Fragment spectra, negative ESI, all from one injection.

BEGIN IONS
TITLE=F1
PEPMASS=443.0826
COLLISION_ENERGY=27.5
60.993 16 CHO3-
85.029 4 C4H5O2-
88.988 100 C2HO4-
191.056 70 C7H11O6-
353.087 10
END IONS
Tentative composition C18H19O13-.

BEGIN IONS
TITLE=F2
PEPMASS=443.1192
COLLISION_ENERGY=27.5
59.014 36 C2H3O2-
61.988 25
75.009 24 C2H3O3-
89.024 21 C3H5O3-
119.050 24 C8H7O-
145.029 32 C9H5O2-
161.061 23 C10H9O2-
163.040 31 C9H7O3-
297.082 61
443.119 100 precursor
END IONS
Ion formula C19H23O12-; adduct and structure open.

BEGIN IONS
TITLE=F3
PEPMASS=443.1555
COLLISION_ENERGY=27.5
59.014 26 C2H3O2-
65.040 31 C5H5-
71.014 31 C3H3O2-
89.024 31 C3H5O3-
101.024 51 C4H5O3-
121.066 16 C8H9O-
139.040 42 C7H7O3-
179.055 15
183.066 100 C9H11O4-
341.109 44 C12H21O11-
END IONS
Tentative composition C20H27O11-.

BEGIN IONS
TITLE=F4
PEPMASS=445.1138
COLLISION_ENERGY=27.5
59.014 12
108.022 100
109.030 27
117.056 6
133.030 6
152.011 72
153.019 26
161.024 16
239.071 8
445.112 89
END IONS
Candidate ion formulas, none certain: C22H21O10- (score 0.90, explains 90%). The first would be C22H22O10 as [M-H]-. Assuming C22H21O10-: fragment formulas: 239.071 C15H11O3-, 161.024 C9H5O3-, 153.019 C7H5O4-, 133.030 C8H5O2-, 117.056 C5H9O3-, 109.030 C6H5O2-, 59.014 C2H3O2-.

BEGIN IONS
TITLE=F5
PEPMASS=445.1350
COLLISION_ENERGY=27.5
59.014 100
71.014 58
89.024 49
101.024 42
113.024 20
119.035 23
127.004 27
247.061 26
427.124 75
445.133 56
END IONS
Low-mass fragments fit 127.004 C5H3O4-, 113.024 C5H5O3-, 101.024 C4H5O3-, 89.024 C3H5O3-, 71.014 C3H3O2-, 59.014 C2H3O2-. Often a marker: 113.024 (hexuronic acid or hexose fragment), 89.024 (lactate); isomers are possible.

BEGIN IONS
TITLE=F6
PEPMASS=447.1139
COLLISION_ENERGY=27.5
59.014 9 C2H3O2-
71.014 9 C3H3O2-
85.029 5 C4H5O2-
89.024 6 C3H5O3-
108.022 39 C6H4O2-•
109.030 26 C6H5O2-
118.981 8
152.011 57 C7H4O4-•
153.019 17 C7H5O4-
447.114 100 precursor
END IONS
[M-H]- of C18H24O13; a weak lead is O=C(O)c1cc(OC2OC(CO)C(O)C(O)C2OC2OCC(O)(CO)C2O)ccc1O or something close to it. Class: Organooxygen compounds.
Ranked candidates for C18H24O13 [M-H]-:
  O=C(O)c1cc(OC2OC(CO)C(O)C(O)C2OC2OCC(O)(CO)C2O)ccc1O 63%
  other 37%

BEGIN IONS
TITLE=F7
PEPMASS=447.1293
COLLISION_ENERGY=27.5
69.035 50 C4H5O-
79.019 48 C5H3O-
107.014 86
125.024 46 C6H5O3-
135.009 72
151.004 65
152.012 74 C7H4O4-•
242.058 76 C14H10O4-•
243.066 100 C14H11O4-
447.129 38 precursor
END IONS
[M-H]- of C22H24O10; a weak lead is CC(=O)OC1C(Oc2ccc(O)cc2C(=O)OCc2ccccc2)OC(CO)C(O)C1O or something close to it. Class: Organooxygen compounds.

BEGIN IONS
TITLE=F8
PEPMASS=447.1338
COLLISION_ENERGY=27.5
59.014 4 C2H3O2-
78.959 35 O3P-
96.969 2 H2O4P-
149.001 18 C4H6O4P-
179.012 2 C5H8O5P-
205.160 2 C14H21O-
285.206 2
431.103 2 C18H25O8P2-
447.134 100 precursor
END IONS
Tentative composition C19H29O8P2-.
Ranked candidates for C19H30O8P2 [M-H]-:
  CC(C)(C)c1ccc(OP2(=O)OCC3(COP(=O)(O)OC3)CO2)c(C(C)(C)C)c1 47%
  other 53%

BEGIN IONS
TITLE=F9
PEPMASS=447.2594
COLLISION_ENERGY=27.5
59.014 29 C2H3O2-
71.014 13 C3H3O2-
85.030 4 C4H5O2-
89.024 12 C3H5O3-
101.024 9 C4H5O3-
113.024 5 C5H5O3-
119.035 4 C4H7O4-
243.066 3 C14H11O4-
285.207 31
447.259 100 precursor
END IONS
C22H39O9-; most likely C22H40O9 as [M-H]-. No structure assigned.

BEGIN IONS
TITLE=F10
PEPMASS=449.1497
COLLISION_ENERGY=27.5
61.988 3
62.964 24
78.959 57 O3P-
80.975 30 H2O3P-
149.001 13 C4H6O4P-
205.159 8 C14H21O-
242.982 6 C5H9O7P2-
355.168 16 C18H28O5P-
385.178 21
449.149 100 precursor
END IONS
C19H31O8P2-; most likely C19H32O8P2 as [M-H]-. No structure assigned.

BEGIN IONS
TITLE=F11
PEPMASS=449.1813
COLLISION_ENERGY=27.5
59.014 50 C2H3O2-
93.035 27 C6H5O-
160.053 20 C10H8O2-•
173.045 17 C7H9O5-
175.076 20 C11H11O2-
178.064 16 C10H10O3-•
191.056 46 C7H11O6-
257.129 24
301.119 12
359.150 100 C20H23O6-
END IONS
Tentative composition C23H29O9-.

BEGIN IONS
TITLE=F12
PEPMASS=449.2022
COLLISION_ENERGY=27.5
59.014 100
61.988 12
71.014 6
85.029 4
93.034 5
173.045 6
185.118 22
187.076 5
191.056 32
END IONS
Low-mass fragments fit 71.014 C3H3O2-, 59.014 C2H3O2-.

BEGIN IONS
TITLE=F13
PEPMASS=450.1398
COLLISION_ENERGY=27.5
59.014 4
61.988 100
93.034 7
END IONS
Candidate ion formulas, none certain: C21H24NO10- (score 0.42, explains 84%). Low-mass fragments fit 93.034 C6H5O-.

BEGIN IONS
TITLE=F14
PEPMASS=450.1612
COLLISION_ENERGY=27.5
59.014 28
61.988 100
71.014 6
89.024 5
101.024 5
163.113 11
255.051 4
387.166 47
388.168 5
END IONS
Candidate ion formulas, none certain: C18H28NO12- (score 0.81, explains 92%). Assuming C18H28NO12-: fragments: 255.051 C11H11O7-, 163.113 C11H15O-, 101.024 C4H5O3-, 89.024 C3H5O3-, 71.014 C3H3O2-, 59.014 C2H3O2-.

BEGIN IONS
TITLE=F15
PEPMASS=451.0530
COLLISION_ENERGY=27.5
96.960 100 HO4S-
191.056 29 C7H11O6-
353.088 5 C16H17O9-
END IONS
Tentative composition C16H19O13S-.
Ranked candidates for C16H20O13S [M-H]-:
  O=C(CC(OS(=O)(=O)O)c1ccc(O)c(O)c1)OC1CC(O)(C(=O)O)CC(O)C1O (in silico) 11%
  other 89%

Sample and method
Organism listed for the study: Forsythia viridissima
Acquired on: Q Exactive
Title: Reference metabolome of Forsythia viridissima, several tissues, redundant spectra removed
